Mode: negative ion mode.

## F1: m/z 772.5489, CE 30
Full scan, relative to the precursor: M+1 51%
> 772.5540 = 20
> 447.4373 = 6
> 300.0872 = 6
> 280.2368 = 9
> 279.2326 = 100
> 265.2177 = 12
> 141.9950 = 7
Assigned ions: 300.0872 C16H14NO5-, 279.2326 C18H31O2-, 265.2177 C17H29O2-. Tentative composition C42H79NO9P-. (p = 0.57). Elutes at 12.2 min.

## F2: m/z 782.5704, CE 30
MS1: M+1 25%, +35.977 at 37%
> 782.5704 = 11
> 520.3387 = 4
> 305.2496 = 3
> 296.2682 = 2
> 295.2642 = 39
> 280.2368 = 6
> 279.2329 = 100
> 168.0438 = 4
Assigned ions: 295.2642 C19H35O2-, 279.2329 C18H31O2-. C44H81NO8P-; most likely C44H82NO8P as [M-H]-. No structure assigned. Class: Glycerophospholipids. (p = 0.98). Elutes at 13.1 min.

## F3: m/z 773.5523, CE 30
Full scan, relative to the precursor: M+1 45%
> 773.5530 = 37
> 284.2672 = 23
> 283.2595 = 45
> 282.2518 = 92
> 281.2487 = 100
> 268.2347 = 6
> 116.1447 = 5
Tentative composition C42H79NO9P-. What was isolated is the M+1 isotope of that ion. Elutes at 13.2 min.

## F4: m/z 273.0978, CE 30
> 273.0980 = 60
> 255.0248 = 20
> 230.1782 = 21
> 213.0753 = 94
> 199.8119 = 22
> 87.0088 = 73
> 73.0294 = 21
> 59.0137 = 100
The ion is C12H17O7-. This scan alone may not settle the call. (p = 0.97) The spectrum may be mixed. Elutes at 12.8 min.

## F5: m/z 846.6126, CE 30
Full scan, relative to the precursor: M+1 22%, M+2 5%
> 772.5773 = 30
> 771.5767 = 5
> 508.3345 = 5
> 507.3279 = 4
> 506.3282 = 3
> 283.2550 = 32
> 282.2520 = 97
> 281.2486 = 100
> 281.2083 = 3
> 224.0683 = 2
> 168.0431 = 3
Tentative composition C46H87NO10P-. What was isolated is the M+2 isotope of that ion. Elutes at 13.1 min.

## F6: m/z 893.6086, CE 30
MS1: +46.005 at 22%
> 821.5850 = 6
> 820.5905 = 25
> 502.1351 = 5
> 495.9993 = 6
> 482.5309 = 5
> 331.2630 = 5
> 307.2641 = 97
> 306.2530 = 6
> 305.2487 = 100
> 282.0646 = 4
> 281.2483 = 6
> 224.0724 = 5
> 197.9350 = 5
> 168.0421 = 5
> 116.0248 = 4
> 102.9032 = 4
Tentative composition C50H87NO10P-. Elutes at 12.4 min.

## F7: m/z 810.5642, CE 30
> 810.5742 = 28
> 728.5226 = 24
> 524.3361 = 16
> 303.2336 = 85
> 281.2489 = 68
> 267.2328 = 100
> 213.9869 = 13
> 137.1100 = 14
Main product ions: 303.2336 C20H31O2-, 281.2489 C18H33O2-, 267.2328 C17H31O2-. Tentative composition C45H81NO9P-. (p = 0.69) The spectrum may be mixed. Elutes at 13.1 min.

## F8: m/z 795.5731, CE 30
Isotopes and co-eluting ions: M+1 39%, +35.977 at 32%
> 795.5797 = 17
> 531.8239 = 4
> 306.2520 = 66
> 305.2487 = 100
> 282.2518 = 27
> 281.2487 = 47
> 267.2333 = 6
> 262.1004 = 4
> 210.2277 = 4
Tentatively PE-NMe2(20:3(5Z,8Z,11Z)/18:1(9Z)), CCCCCCCCC=CCC=CCC=CCCCC(=O)OCC(COP(=O)(O)OCCN(C)C)OC(=O)CCCCCCCC=CCCCCCCCC or a related isomer (C45H82NO8P, [M-H]-). Class: Glycerophospholipids. What was isolated is the M+1 isotope of that ion. (p = 0.51). Elutes at 12.4 min.

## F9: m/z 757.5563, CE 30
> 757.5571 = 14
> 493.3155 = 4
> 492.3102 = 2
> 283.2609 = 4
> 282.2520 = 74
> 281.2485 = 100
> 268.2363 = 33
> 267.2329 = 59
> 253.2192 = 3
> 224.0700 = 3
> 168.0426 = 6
Probably PC 34:2, C42H80NO8P, as [M-H]-. What was isolated is the M+1 isotope of that ion. (p = 0.82). Elutes at 12.4 min.

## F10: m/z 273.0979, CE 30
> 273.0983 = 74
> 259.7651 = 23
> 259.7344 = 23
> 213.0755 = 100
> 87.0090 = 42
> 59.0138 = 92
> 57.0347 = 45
Main product ions: 87.0090 C3H3O3-, 59.0138 C2H3O2-, 57.0347 C3H5O-. The ion is C12H17O7-. (p = 0.99) The spectrum may be mixed. Elutes at 12.2 min.

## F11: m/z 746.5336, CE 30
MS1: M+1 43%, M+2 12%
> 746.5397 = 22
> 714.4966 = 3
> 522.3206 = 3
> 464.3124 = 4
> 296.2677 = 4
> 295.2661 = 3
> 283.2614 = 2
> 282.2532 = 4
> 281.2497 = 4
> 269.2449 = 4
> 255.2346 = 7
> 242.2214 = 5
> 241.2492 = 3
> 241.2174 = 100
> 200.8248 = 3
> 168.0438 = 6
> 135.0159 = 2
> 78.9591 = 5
Tentative composition C40H77NO9P-. This ion alone may not settle the call. (p = 0.53). Elutes at 13.1 min.

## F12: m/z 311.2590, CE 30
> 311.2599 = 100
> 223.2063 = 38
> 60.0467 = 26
The ion is C19H35O3-. This scan alone may not settle the call. (p = 0.97) The spectrum may be mixed. Elutes at 13.3 min.

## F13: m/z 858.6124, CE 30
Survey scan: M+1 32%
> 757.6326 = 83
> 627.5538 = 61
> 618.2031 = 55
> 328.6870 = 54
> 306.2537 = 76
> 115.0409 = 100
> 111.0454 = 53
Tentative composition C47H87NO10P-. What was isolated is the M+2 isotope of that ion. Elutes at 13.3 min.

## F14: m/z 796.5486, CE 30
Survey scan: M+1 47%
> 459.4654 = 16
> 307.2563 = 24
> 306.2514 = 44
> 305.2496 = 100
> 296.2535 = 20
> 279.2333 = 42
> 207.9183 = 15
C44H79NO9P-; most likely C43H78NO7P as [M+HCOO]-. No structure assigned. (p = 0.75). Elutes at 12.2 min.

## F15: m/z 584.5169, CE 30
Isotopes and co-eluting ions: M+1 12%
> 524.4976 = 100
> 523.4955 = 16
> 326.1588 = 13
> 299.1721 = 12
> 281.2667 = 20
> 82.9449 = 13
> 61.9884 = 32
Candidate ion formulas, none certain: C35H71NO3P- (56% of fragment height). Elutes at 12.1 min.

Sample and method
Species: Caenorhabditis elegans
MS platform: Thermo Orbitrap ID-X Tribrid
Material: whole worms (day 1 adults)
Medium: NGM plates with OP50, 51 mM NaCl
Method: negative mode lipidomics, C18
Genotype: wild type
Time: day 1 adult
Sample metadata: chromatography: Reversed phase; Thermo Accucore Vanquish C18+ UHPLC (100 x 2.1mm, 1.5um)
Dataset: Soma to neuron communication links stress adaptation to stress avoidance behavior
